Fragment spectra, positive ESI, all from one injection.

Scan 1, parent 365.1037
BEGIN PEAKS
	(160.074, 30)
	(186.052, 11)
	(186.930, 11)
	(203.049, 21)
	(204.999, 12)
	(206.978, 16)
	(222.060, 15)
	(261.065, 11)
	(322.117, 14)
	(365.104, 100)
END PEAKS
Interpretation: Ion formula C12H22NaO11+; adduct and structure open. This scan alone may not settle the call. tR 0.4 min.

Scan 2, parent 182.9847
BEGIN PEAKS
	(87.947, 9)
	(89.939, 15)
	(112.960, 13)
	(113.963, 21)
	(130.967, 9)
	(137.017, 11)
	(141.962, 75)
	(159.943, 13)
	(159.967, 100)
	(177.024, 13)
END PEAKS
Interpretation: Reads as inorganic or metal-containing ion. (p = 0.80). tR 0.4 min.

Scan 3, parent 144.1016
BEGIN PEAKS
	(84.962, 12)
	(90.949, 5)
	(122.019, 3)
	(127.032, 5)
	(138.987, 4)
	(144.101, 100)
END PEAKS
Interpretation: Best ion formula, uncertain: C7H14NO2+. tR 0.4 min.

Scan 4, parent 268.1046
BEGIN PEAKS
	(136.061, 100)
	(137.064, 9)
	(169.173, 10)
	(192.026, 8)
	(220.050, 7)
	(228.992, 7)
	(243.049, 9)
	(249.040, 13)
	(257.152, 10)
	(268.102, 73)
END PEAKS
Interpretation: [M+H]+ of C10H13N5O4; a weak lead is Adenosine, Nc1ncnc2c1ncn2C1OC(CO)C(O)C1O or something close to it. This scan alone may not settle the call. (p = 0.65). tR 0.5 min.
Candidates for C10H13N5O4 [M+H]+, with the chance of each: 0.47 Adenosine, Nc1ncnc2c1ncn2C1OC(CO)C(O)C1O; 0.03 5-[(6-aminopurin-9-yl)methyl]oxolane-2,3,4-triol, Nc1ncnc2c1ncn2CC1OC(O)C(O)C1O; 0.50 not listed

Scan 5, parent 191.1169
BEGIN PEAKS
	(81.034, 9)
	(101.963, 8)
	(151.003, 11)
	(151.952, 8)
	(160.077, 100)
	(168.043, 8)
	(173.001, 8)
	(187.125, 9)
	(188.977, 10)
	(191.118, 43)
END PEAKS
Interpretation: Ion formula C11H15N2O+; adduct and structure open. This scan alone may not settle the call. tR 0.8 min.

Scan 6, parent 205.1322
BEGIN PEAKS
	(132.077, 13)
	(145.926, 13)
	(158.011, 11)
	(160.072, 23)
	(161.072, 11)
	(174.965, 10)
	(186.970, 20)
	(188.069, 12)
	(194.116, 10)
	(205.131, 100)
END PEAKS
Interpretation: Best ion formula, uncertain: C12H17N2O+. This scan alone may not settle the call. tR 0.8 min.

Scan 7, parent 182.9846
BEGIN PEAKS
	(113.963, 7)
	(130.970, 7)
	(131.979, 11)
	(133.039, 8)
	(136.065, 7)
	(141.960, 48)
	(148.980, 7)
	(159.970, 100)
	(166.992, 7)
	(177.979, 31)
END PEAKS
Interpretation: Reads as inorganic or metal-containing ion. (p = 0.80). tR 0.9 min.

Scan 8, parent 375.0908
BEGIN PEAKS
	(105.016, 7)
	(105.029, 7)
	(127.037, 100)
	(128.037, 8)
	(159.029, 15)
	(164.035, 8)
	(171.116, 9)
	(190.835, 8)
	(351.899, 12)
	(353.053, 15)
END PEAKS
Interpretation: Likely formula C15H18O11 ([M+H]+, ion C15H19O11+). This scan alone may not settle the call. (p = 0.92). tR 1.1 min.
Candidates for C15H18O11 [M+H]+, with the chance of each: 0.18 Cc1occc(=O)c1OC1OC(COC(=O)CC(=O)O)C(O)C(O)C1O (in silico); 0.82 not listed

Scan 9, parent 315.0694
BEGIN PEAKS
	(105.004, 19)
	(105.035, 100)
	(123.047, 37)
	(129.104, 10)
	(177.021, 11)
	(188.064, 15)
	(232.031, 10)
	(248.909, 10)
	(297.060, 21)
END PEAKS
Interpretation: Candidate ion formulas, none certain: C15H12FN4OS+ (85% of fragment height). Neutral losses: H2O to 297.060. tR 1.2 min.

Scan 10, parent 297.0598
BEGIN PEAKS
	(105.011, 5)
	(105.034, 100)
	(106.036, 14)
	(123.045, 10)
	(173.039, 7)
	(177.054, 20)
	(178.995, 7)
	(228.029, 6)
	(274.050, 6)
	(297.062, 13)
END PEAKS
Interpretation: Best ion formula, uncertain: C13H13O8+. Another ion of the same compound would help confirm this. (p = 0.53). tR 1.4 min.

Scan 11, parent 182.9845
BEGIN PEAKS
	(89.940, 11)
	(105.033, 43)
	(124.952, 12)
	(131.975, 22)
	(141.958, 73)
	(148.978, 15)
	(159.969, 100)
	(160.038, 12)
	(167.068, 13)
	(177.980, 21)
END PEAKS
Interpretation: Reads as inorganic or metal-containing ion. This scan alone may not settle the call. (p = 0.78). tR 1.4 min.

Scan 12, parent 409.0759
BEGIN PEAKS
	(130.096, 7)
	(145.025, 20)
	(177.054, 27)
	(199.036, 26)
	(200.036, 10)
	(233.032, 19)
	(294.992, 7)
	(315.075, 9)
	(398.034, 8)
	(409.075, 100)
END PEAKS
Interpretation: Best ion formula, uncertain: C16H18NaO11+. This scan alone may not settle the call. tR 1.5 min.

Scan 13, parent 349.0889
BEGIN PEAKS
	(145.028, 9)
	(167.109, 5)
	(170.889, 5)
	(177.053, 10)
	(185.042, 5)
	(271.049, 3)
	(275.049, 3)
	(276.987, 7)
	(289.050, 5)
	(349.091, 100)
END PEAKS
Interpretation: Fragment formulas: 275.049 C12H12NaO6+, 145.028 C9H5O2+. Best ion formula, uncertain: C15H18NaO8+. (p = 0.50). tR 1.5 min.
Candidates for C15H18O8 [M+Na]+, with the chance of each: 0.30 5-O-(trans-feruloyl)-arabinofuranose, COc1cc(C=CC(=O)OCC2OC(O)C(O)C2O)ccc1O; 0.03 COc1cc(C=CC(=O)C(=O)C(O)C(O)C(O)CO)ccc1O; 0.67 not listed

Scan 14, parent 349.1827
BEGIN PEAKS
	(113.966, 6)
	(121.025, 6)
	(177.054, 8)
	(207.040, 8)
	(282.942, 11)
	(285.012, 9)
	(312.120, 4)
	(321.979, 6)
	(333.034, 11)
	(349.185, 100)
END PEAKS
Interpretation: Best ion formula, uncertain: C14H30NaO8+. Another ion of the same compound would help confirm this. tR 1.7 min.

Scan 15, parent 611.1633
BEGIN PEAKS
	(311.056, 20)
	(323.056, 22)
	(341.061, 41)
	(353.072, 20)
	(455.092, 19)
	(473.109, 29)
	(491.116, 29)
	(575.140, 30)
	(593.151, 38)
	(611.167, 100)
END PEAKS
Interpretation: Neutral losses: H2O to 593.151, 2 H2O to 575.140. tR 1.7 min.

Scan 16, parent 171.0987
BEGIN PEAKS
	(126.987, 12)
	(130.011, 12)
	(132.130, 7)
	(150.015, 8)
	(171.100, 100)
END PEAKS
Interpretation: Best ion formula, uncertain: C7H16NaO3+. Another ion of the same compound would help confirm this. tR 1.7 min.

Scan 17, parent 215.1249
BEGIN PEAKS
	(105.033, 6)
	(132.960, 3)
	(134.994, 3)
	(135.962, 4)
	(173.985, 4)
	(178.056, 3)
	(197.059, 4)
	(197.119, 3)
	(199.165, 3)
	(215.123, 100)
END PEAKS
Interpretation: Ion formula C9H20NaO4+; adduct and structure open. Another ion of the same compound would help confirm this. tR 1.7 min.

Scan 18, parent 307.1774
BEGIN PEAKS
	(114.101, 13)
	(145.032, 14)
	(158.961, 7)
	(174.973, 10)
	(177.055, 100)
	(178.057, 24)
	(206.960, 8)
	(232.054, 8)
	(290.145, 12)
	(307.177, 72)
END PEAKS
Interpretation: Likely formula C15H22N4O3 ([M+H]+, ion C15H23N4O3+). This scan alone may not settle the call. (p = 0.88). tR 1.7 min.
Candidates for C15H22N4O3 [M+H]+, with the chance of each: 0.17 Feruloyl agmatine, COc1cc(C=CC(=O)NCCCCNC(=N)N)ccc1O; 0.83 not listed

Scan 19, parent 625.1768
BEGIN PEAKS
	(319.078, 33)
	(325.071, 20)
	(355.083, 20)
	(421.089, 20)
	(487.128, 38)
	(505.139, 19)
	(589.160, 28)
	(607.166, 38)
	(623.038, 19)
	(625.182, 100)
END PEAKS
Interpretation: Candidate ion formulas, none certain: C29H29N4O12+ (85% of fragment height). Neutral losses: H2O to 607.166. tR 1.9 min.

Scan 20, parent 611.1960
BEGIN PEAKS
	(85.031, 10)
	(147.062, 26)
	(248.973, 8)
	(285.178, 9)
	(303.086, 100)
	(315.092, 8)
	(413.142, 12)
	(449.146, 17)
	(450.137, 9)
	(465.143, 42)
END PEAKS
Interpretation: Peaks explained: 413.142 C19H25O10+, 315.092 C10H19O11+, 303.086 C16H15O6+, 248.973 C3H5O13+. [M+H]+ of C28H34O15; a weak lead is Hesperidin, COc1ccc(C2CC(=O)c3c(O)cc(OC4OC(COC5OC(C)C(O)C(O)C5O)C(O)C(O)C4O)cc3O2)cc1O or something close to it. Likely class: Flavonoids. (p = 0.58). tR 2.2 min.
Candidates for C28H34O15 [M+H]+, with the chance of each: 0.11 Hesperidin, COc1ccc(C2CC(=O)c3c(O)cc(OC4OC(COC5OC(C)C(O)C(O)C5O)C(O)C(O)C4O)cc3O2)cc1O; 0.05 Neohesperidin, COc1ccc(C2CC(=O)c3c(O)cc(OC4OC(CO)C(O)C(O)C4OC4OC(C)C(O)C(O)C4O)cc3O2)cc1O; 0.03 COc1ccc(C2CC(=O)c3c(O)cc(O)cc3O2)cc1OC1OC(COC2OC(C)C(O)C(O)C2O)C(O)C(O)C1O; 0.81 not listed

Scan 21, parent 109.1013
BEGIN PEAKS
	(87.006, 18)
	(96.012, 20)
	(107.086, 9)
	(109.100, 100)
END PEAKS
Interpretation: Best ion formula, uncertain: C8H13+. This scan alone may not settle the call. tR 2.2 min.

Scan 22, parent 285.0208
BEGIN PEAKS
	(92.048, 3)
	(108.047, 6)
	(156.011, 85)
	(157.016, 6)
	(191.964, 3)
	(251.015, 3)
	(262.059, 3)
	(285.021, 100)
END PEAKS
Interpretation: [M+H]+ of C10H9ClN4O2S, probably Sulfachloropyridazine, Nc1ccc(S(=O)(=O)Nc2ccc(Cl)nn2)cc1. Likely class: Benzene and substituted derivatives. (p = 0.80). tR 2.3 min.
Candidates for C10H9ClN4O2S [M+H]+, with the chance of each: 0.80 Sulfachloropyridazine, Nc1ccc(S(=O)(=O)Nc2ccc(Cl)nn2)cc1; 0.11 Sulfaclozine, Nc1ccc(S(=O)(=O)Nc2cncc(Cl)n2)cc1; 0.09 not listed

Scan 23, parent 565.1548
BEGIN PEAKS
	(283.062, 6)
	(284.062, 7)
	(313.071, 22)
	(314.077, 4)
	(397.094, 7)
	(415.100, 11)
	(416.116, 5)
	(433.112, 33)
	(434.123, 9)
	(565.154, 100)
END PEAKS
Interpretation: Likely formula C26H28O14 ([M+H]+, ion C26H29O14+). (p = 0.99). tR 2.3 min.
Candidates for C26H28O14 [M+H]+, with the chance of each: 0.06 O=c1cc(-c2ccc(O)cc2)oc2c(C3OC(CO)C(O)C(O)C3OC3OC(CO)C(O)C3O)c(O)cc(O)c12; 0.04 O=c1c(-c2ccc(O)cc2)coc2c(C3OC(CO)C(O)C(OC4OCC(O)C(O)C4O)C3O)c(O)cc(O)c12; 0.03 O=c1cc(-c2ccc(O)c(O)c2)oc2cc(C3OC(CO)C(O)C(O)C3OC3OCC(O)(CO)C3O)cc(O)c12; 0.87 not listed

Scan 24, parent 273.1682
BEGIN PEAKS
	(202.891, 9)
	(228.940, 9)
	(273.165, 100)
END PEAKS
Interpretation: Ion formula C12H26NaO5+; adduct and structure open. Another ion of the same compound would help confirm this. tR 2.4 min.

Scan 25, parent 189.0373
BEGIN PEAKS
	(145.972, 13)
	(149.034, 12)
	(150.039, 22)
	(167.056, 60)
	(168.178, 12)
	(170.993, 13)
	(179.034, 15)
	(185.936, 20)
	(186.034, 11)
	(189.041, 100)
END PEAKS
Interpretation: Reads as siloxane background ion. This scan alone may not settle the call. (p = 0.93). tR 2.4 min.

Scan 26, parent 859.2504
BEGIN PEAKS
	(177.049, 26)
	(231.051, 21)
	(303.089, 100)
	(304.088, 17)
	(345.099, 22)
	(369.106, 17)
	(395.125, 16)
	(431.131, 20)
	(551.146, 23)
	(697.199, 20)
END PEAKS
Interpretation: Fragments: 551.146 C18H31O19+, 431.131 C22H23O9+, 395.125 C26H19O4+, 345.099 C11H21O12+, 303.089 C9H19O11+, 231.051 C9H11O7+. Best ion formula, uncertain: C37H47O23+. (p = 0.80). tR 2.5 min.

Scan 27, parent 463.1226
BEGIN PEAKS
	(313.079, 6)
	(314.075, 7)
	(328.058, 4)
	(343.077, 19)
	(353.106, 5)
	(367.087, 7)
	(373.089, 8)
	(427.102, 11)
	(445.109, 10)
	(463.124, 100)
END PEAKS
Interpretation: Ion formula C22H23O11+; adduct and structure open. tR 2.5 min.

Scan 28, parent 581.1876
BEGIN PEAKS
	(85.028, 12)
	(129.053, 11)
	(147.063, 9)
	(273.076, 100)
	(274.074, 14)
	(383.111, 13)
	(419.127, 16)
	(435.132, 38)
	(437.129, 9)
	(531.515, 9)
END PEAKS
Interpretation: Peaks explained: 383.111 C21H19O7+, 273.076 C15H13O5+, 129.053 C6H9O3+, 85.028 C4H5O2+. Likely formula C27H32O14 ([M+H]+, ion C27H33O14+). Likely class: Flavonoids. (p = 0.71). tR 2.6 min.

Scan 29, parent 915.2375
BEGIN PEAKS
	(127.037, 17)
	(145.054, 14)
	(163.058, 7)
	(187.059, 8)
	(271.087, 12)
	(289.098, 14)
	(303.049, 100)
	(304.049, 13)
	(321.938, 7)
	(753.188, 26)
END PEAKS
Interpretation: Likely formula C39H46O25 ([M+H]+, ion C39H47O25+). (p = 0.83). tR 2.6 min.

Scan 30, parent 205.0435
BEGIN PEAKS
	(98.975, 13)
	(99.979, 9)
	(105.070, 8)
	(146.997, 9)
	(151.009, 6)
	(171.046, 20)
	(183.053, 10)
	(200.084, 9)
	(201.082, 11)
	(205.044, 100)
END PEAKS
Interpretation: No confident match or formula. tR 2.6 min.

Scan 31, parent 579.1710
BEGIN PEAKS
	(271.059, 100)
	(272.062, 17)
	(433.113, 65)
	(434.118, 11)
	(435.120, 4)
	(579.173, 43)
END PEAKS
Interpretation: Peaks explained: 433.113 C21H21O10+, 271.059 C15H11O5+. [M+H]+ of C27H30O14; a weak lead is Isorhoifolin, CC1OC(OCC2OC(Oc3cc(O)c4c(=O)cc(-c5ccc(O)cc5)oc4c3)C(O)C(O)C2O)C(O)C(O)C1O or something close to it. (p = 0.68). tR 2.7 min.
Candidates for C27H30O14 [M+H]+, with the chance of each: 0.68 Isorhoifolin, CC1OC(OCC2OC(Oc3cc(O)c4c(=O)cc(-c5ccc(O)cc5)oc4c3)C(O)C(O)C2O)C(O)C(O)C1O; 0.32 not listed

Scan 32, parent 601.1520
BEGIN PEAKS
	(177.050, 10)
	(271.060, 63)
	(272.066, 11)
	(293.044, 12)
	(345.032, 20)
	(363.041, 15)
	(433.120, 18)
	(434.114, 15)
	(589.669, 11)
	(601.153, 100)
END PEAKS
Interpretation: Peaks explained: 433.120 C23H22NaO7+, 345.032 C9H13O14+, 271.060 C15H11O5+. Best ion formula, uncertain: C27H30NaO14+. (p = 0.61). tR 2.7 min.

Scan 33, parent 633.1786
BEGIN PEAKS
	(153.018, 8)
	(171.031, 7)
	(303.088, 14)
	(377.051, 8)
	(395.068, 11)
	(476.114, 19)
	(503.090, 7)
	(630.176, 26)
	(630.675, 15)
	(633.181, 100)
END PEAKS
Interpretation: Ion formula C28H34NaO15+; adduct and structure open. (p = 1.00). tR 2.8 min.

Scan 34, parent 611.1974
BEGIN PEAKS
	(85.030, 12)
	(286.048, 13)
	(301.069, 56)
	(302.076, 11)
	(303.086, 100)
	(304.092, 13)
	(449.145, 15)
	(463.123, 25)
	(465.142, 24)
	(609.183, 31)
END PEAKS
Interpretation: Peaks explained: 303.086 C16H15O6+, 301.069 C16H13O6+. [M+H]+ of C28H34O15; probably Hesperidin, COc1ccc(C2CC(=O)c3c(O)cc(OC4OC(COC5OC(C)C(O)C(O)C5O)C(O)C(O)C4O)cc3O2)cc1O or a near isomer. Likely class: Flavonoids. (p = 0.82). tR 2.8 min.
Candidates for C28H34O15 [M+H]+, with the chance of each: 0.35 Hesperidin, COc1ccc(C2CC(=O)c3c(O)cc(OC4OC(COC5OC(C)C(O)C(O)C5O)C(O)C(O)C4O)cc3O2)cc1O; 0.04 Neohesperidin, COc1ccc(C2CC(=O)c3c(O)cc(OC4OC(CO)C(O)C(O)C4OC4OC(C)C(O)C(O)C4O)cc3O2)cc1O; 0.04 Clematin, COc1cc(C2CC(=O)c3c(O)cc(OC4OC(COC5OC(C)C(O)C(O)C5O)C(O)C(O)C4O)cc3O2)ccc1O; 0.04 COc1ccc(C=CC(=O)c2c(O)cc(OC3OC(CO)C(O)C(O)C3OC3OC(C)C(O)C(O)C3O)cc2O)cc1O; 0.53 not listed

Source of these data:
Source: Citrus sinensis
Acquired on: maXis 4G
Extract: ethanol (100%)
Material: leaf
Title: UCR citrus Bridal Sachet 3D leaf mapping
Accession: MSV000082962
